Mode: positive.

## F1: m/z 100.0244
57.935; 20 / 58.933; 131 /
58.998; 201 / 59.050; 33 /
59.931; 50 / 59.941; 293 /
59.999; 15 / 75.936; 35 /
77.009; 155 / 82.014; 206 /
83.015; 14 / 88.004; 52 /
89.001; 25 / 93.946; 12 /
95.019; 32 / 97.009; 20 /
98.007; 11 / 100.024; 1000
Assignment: Mass differences fit H2O to 82.014. Observed at 0.2 min.

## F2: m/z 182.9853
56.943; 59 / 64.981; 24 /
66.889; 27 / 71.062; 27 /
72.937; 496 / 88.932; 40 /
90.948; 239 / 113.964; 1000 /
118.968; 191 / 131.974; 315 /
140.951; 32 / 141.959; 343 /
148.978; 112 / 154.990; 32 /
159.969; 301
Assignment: Likely inorganic or metal-containing ion. (p = 0.80). Observed at 0.1 min.

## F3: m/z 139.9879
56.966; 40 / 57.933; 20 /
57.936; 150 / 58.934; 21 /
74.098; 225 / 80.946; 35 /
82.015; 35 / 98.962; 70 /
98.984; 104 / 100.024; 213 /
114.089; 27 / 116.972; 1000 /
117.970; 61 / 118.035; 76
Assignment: Likely inorganic or metal-containing ion. (p = 0.80). Observed at 0.2 min.

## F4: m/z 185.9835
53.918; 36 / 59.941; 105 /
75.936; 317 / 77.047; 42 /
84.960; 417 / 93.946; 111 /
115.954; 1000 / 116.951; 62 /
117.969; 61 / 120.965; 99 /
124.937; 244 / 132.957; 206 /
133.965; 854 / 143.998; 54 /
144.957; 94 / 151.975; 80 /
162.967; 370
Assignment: Likely inorganic or metal-containing ion. (p = 0.80). Observed at 0.2 min.

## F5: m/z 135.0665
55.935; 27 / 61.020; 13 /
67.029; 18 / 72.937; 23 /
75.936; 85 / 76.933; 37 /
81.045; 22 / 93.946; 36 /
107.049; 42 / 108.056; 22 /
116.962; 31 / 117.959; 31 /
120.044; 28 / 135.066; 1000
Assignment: Best ion formula, uncertain: C6H7N4+. Observed at 0.6 min.

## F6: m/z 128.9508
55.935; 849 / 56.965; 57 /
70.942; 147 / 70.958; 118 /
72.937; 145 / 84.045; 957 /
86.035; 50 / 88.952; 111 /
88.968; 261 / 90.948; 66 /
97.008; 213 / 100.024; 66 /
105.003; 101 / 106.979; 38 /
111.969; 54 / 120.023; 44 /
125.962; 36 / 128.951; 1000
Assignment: Likely inorganic or metal-containing ion. (p = 0.80). Observed at 0.3 min.

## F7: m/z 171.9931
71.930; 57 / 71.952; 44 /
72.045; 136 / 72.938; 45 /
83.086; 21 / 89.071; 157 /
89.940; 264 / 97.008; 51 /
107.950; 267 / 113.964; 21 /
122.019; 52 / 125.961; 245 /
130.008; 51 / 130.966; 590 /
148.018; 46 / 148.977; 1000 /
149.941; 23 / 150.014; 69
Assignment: Likely inorganic or metal-containing ion. (p = 0.80). Observed at 0.6 min.

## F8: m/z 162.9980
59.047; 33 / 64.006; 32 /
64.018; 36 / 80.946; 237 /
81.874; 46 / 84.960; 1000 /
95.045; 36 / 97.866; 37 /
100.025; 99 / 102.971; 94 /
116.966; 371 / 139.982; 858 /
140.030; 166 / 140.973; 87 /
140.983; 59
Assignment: Likely inorganic or metal-containing ion. (p = 0.80). Observed at 0.1 min.

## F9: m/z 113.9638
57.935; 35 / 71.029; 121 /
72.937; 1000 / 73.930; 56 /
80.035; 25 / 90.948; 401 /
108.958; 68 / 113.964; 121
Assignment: Probably not a sample metabolite as such: iron adduct ion, FeC2H4NO+. (p = 0.97). Observed at 0.2 min.

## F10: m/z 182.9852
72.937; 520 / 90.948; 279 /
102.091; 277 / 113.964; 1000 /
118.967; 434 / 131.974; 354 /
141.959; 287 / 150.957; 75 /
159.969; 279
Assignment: Likely inorganic or metal-containing ion. (p = 0.80). Observed at 0.6 min.

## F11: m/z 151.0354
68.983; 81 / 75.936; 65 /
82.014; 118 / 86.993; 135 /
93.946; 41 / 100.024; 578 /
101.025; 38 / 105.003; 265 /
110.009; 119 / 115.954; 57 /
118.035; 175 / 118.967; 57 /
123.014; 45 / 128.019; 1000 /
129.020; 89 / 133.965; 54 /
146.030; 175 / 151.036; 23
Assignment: Probably not a sample metabolite as such: magnesium adduct ion, MgC5H7N2O2+. (p = 0.79). Observed at 0.2 min.

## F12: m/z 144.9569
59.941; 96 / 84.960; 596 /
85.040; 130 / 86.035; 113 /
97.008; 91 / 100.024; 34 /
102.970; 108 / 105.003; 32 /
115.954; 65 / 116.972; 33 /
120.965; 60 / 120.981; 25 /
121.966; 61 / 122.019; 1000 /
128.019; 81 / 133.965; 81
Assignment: Likely inorganic or metal-containing ion. (p = 0.80). Observed at 0.2 min.

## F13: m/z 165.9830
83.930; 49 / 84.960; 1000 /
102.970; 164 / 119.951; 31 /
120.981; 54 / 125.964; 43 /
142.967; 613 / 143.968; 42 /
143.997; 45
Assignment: Likely inorganic or metal-containing ion. (p = 0.80). Observed at 0.1 min.

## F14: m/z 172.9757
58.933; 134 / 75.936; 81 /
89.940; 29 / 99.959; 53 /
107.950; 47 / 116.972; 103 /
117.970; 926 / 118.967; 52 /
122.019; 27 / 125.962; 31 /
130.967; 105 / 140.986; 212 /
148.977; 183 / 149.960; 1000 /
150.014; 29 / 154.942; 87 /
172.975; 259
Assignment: Likely inorganic or metal-containing ion. (p = 0.80). Observed at 0.2 min.

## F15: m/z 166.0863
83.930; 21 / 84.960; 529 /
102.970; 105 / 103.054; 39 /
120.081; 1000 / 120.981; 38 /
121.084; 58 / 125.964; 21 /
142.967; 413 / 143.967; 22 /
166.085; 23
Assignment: [M+H]+ of C9H11NO2; best candidate, uncertain: Phenylalanine, NC(Cc1ccccc1)C(=O)O. Observed at 0.5 min.

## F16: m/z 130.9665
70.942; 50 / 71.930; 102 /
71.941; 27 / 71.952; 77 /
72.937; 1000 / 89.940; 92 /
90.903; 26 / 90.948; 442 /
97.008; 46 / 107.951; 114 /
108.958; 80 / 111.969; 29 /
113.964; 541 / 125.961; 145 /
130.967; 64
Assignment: Likely inorganic or metal-containing ion. (p = 0.80). Observed at 0.1 min.

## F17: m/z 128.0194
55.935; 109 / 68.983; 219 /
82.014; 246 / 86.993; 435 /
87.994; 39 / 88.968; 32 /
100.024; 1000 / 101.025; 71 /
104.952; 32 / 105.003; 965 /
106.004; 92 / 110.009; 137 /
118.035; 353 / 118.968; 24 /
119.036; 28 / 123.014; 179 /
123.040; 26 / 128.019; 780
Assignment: Probably not a sample metabolite as such: magnesium adduct ion, MgC3H6NO3+. (p = 0.73). Observed at 0.2 min.

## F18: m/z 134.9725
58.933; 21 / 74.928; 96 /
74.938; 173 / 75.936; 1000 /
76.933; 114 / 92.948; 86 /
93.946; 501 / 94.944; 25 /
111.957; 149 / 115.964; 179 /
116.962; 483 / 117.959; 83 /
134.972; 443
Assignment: Likely inorganic or metal-containing ion. (p = 0.80). Observed at 0.2 min.

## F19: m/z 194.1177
58.066; 187 "C3H8N+" / 71.952; 98 /
107.049; 17 / 111.969; 47 /
112.978; 15 / 129.979; 16 /
130.989; 35 / 135.044; 630 "C8H7O2+ (C3H9N lost)" /
194.118; 1000 "precursor"
Assignment: [M]+ of C11H16NO2; a weak lead is (4-carboxyphenyl)methyl-trimethylazanium, C[N+](C)(C)Cc1ccc(C(=O)O)cc1 or something close to it. (p = 0.52). Observed at 0.6 min.
Possible structures for C11H16NO2 [M]+ (probability): (4-carboxyphenyl)methyl-trimethylazanium, C[N+](C)(C)Cc1ccc(C(=O)O)cc1 0.45; (3-carboxyphenyl)methyl-trimethylazanium, C[N+](C)(C)Cc1cccc(C(=O)O)c1 0.06; not listed 0.49

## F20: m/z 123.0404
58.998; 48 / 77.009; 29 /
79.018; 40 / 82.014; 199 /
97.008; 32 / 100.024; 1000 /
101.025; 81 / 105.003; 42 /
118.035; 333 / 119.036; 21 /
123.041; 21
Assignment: Probably not a sample metabolite as such: magnesium adduct ion, MgC4H7N2O+. (p = 0.89). Observed at 0.2 min.

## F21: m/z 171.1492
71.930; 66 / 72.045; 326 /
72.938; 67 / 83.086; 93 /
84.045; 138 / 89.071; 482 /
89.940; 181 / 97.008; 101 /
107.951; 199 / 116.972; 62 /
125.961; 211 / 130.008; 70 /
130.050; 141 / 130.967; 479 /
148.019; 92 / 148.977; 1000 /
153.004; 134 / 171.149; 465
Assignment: Best ion formula, uncertain: C9H19N2O+. Observed at 0.4 min.

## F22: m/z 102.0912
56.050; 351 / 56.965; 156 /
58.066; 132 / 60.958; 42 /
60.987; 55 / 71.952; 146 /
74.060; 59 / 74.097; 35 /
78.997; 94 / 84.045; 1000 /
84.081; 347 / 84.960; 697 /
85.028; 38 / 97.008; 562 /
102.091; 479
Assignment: The ion is C5H12NO+. May be an in-source fragment. Some main peaks are unassigned, so the spectrum may be mixed. Observed at 0.4 min.

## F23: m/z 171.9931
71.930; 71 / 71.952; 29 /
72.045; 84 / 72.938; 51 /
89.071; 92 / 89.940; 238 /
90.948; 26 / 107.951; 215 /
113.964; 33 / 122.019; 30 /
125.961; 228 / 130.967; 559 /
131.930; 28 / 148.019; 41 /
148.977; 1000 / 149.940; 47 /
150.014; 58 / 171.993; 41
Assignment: Likely inorganic or metal-containing ion. (p = 0.80). Observed at 0.1 min.

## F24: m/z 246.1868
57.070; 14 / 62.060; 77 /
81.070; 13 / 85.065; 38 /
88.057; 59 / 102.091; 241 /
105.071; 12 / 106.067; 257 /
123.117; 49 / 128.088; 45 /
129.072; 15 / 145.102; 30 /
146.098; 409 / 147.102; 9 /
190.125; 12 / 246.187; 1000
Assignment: No annotation. Observed at 0.3 min.

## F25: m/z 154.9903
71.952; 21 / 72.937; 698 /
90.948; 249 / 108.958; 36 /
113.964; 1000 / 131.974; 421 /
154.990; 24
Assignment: Likely inorganic or metal-containing ion. (p = 0.80). Observed at 0.6 min.

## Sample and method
MS platform: Q Exactive
Method: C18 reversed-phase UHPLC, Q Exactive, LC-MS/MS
Run type: standard
Material: Sigma chemical standard mixture
Study: ONR - Primary - Standards
